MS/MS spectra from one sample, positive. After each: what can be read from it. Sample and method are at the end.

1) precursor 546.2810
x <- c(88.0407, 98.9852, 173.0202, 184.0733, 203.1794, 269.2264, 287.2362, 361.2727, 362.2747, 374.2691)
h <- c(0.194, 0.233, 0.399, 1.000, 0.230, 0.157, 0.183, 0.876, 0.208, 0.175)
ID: A weak lead: LPS 20:4, C26H44NO9P, [M+H]+. (p = 0.58). RT 6.2 min.
Peak formulas, by exact mass: 374.2691: C23H36NO3+; 361.2727: C23H37O3+; 287.2362: C20H31O+; 269.2264: C20H29+; 203.1794: C15H23+; 184.0733: C5H15NO4P+; 173.0202: C3H10O6P+; 98.9852: H4O4P+; 88.0407: C3H6NO2+

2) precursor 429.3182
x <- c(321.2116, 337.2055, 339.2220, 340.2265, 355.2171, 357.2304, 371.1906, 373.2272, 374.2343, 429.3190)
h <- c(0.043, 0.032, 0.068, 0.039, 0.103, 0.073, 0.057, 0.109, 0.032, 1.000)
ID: Tentative composition C24H45O6+. This scan alone may not settle the call. RT 7.3 min.

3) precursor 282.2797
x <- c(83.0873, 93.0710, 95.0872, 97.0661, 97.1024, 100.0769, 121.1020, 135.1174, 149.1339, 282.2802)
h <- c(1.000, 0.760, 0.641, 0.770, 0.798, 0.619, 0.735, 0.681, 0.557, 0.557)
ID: A weak lead: FA 18:1 amide, C18H35NO, [M+H]+. (p = 0.51). RT 8.0 min.
Peak formulas, by exact mass: 282.2802: C18H36NO+ precursor; 149.1339: C11H17+; 135.1174: C10H15+; 121.1020: C9H13+; 100.0769: C5H10NO+; 97.1024: C7H13+; 97.0661: C6H9O+; 95.0872: C7H11+; 93.0710: C7H9+; 83.0873: C6H11+

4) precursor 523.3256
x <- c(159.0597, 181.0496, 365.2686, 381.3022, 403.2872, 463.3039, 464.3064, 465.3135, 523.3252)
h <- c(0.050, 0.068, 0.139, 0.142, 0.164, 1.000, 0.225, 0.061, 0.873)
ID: Tentatively 2,3-diacetyloxypropyl 12-acetyloxyoctadecanoate, CCCCCCC(CCCCCCCCCCC(=O)OCC(COC(C)=O)OC(C)=O)OC(C)=O or a related isomer (C27H48O8, [M+Na]+). (p = 0.52). RT 8.8 min.
Peak formulas, by exact mass: 523.3252: C27H48NaO8+ precursor; 465.3135: C25H46NaO6+; 463.3039: C25H44NaO6+; 403.2872: C25H39O4+; 181.0496: C9H9O4+
Possible structures for C27H48O8 [M+Na]+ (probability): 0.37 2,3-diacetyloxypropyl 12-acetyloxyoctadecanoate, CCCCCCC(CCCCCCCCCCC(=O)OCC(COC(C)=O)OC(C)=O)OC(C)=O; 0.07 1,3-diacetyloxypropan-2-yl 12-acetyloxyoctadecanoate, CCCCCCC(CCCCCCCCCCC(=O)OC(COC(C)=O)COC(C)=O)OC(C)=O; 0.06 CCCCCCCC(CCCCCCCCCC(=O)OCC(COC(C)=O)OC(C)=O)OC(C)=O; 0.03 2,3-diacetyloxypropyl 3-acetyloxyoctadecanoate, CCCCCCCCCCCCCCCC(CC(=O)OCC(COC(C)=O)OC(C)=O)OC(C)=O; 0.47 other

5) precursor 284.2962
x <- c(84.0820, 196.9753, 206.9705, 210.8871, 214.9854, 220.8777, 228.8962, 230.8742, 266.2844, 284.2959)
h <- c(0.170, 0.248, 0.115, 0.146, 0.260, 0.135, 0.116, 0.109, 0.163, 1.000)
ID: Likely formula C18H37NO ([M+H]+, ion C18H38NO+). RT 9.3 min.

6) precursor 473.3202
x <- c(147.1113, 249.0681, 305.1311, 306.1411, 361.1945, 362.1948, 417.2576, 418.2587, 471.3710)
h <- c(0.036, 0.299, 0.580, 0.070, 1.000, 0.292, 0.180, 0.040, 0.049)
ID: Likely formula C29H45O3P ([M+H]+, ion C29H46O3P+). Class: Benzene and substituted derivatives. This scan alone may not settle the call. (p = 0.85). RT 9.3 min.
Peak formulas, by exact mass: 417.2576: C25H38O3P+; 361.1945: C21H30O3P+; 305.1311: C17H22O3P+
Possible structures for C29H45O3P [M+H]+ (probability): 0.20 CC(C)(C)c1ccc(OP(C)(=O)Oc2ccc(C(C)(C)C)cc2C(C)(C)C)c(C(C)(C)C)c1; 0.11 bis(2,4-ditert-butylphenyl) methyl phosphite, COP(Oc1ccc(C(C)(C)C)cc1C(C)(C)C)Oc1ccc(C(C)(C)C)cc1C(C)(C)C; 0.09 Cc1cc(C(C)(C)C)c(OP(O)Oc2ccc(C(C)(C)C)cc2C(C)(C)C)c(C(C)(C)C)c1; 0.60 other

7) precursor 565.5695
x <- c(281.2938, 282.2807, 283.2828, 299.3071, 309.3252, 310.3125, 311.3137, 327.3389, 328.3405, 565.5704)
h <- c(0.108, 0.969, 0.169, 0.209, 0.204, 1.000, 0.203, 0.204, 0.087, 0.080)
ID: Tentatively N-[2-(hexadecanoylamino)ethyl]octadecanamide, CCCCCCCCCCCCCCCCCC(=O)NCCNC(=O)CCCCCCCCCCCCCCC or a related isomer (C36H72N2O2, [M+H]+). This scan alone may not settle the call. (p = 0.69). RT 9.4 min.
Peak formulas, by exact mass: 565.5704: C36H73N2O2+ precursor; 327.3389: C20H43N2O+; 310.3125: C20H40NO+; 309.3252: C20H41N2+; 299.3071: C18H39N2O+; 282.2807: C18H36NO+; 281.2938: C18H37N2+
Possible structures for C36H72N2O2 [M+H]+ (probability): 0.69 N-[2-(hexadecanoylamino)ethyl]octadecanamide, CCCCCCCCCCCCCCCCCC(=O)NCCNC(=O)CCCCCCCCCCCCCCC; 0.31 other

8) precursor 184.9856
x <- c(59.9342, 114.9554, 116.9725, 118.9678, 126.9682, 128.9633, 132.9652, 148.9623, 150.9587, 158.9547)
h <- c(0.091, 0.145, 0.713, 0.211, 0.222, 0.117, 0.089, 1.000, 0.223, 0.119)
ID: Likely inorganic or metal-containing ion. (p = 0.80). RT 10.5 min.

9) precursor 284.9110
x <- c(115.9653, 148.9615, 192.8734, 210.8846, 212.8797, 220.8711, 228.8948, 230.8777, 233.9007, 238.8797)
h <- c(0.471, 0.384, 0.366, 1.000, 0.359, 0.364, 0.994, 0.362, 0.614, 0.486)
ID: Likely inorganic or metal-containing ion. (p = 0.80). RT 10.6 min.

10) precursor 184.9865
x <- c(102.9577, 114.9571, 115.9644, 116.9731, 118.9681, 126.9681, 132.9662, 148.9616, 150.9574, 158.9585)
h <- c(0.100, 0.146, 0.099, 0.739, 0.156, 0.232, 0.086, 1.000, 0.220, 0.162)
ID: Likely inorganic or metal-containing ion. (p = 0.80). RT 11.0 min.

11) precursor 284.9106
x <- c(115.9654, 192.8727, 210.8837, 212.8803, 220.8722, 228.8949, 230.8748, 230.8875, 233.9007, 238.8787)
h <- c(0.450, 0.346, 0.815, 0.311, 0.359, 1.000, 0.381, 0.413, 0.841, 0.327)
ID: Likely inorganic or metal-containing ion. (p = 0.80). RT 11.1 min.

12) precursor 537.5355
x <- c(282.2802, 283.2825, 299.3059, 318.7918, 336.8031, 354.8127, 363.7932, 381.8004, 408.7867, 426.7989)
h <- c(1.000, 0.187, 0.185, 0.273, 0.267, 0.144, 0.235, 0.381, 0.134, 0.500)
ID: Tentatively N-[2-(hexadecanoylamino)ethyl]hexadecanamide, CCCCCCCCCCCCCCCC(=O)NCCNC(=O)CCCCCCCCCCCCCCC or a related isomer (C34H68N2O2, [M+H]+). Some main peaks are unassigned, so the spectrum may be mixed. RT 11.4 min.

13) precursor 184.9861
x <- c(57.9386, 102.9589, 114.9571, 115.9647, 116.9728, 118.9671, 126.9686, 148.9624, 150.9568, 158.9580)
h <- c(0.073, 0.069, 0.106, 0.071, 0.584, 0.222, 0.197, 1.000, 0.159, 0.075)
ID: Likely inorganic or metal-containing ion. (p = 0.80). RT 11.5 min.

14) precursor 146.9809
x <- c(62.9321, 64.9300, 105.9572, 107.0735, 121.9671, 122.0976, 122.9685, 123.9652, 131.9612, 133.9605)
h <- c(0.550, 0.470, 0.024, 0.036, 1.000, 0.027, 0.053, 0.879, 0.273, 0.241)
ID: Likely inorganic or metal-containing ion. (p = 0.80). RT 12.1 min.

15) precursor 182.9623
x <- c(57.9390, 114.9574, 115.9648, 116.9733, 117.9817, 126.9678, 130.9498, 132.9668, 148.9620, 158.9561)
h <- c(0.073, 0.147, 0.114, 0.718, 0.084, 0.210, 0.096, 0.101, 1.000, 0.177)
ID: Likely inorganic or metal-containing ion. (p = 0.80). RT 12.2 min.

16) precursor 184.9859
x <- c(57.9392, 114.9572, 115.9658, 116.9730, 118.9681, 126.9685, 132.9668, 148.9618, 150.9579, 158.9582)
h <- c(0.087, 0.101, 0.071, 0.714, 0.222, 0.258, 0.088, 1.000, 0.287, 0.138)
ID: Likely inorganic or metal-containing ion. (p = 0.80). RT 12.2 min.

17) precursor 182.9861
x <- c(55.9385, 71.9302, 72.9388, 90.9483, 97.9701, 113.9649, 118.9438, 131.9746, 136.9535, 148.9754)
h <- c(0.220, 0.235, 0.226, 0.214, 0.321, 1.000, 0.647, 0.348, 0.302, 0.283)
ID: Likely inorganic or metal-containing ion. (p = 0.80). RT 12.4 min.

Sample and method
Organism or sample type: Mus musculus
MS platform: impact
Method: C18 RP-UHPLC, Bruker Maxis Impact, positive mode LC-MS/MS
Keywords: GNPS, Metabolomics, mus musculus
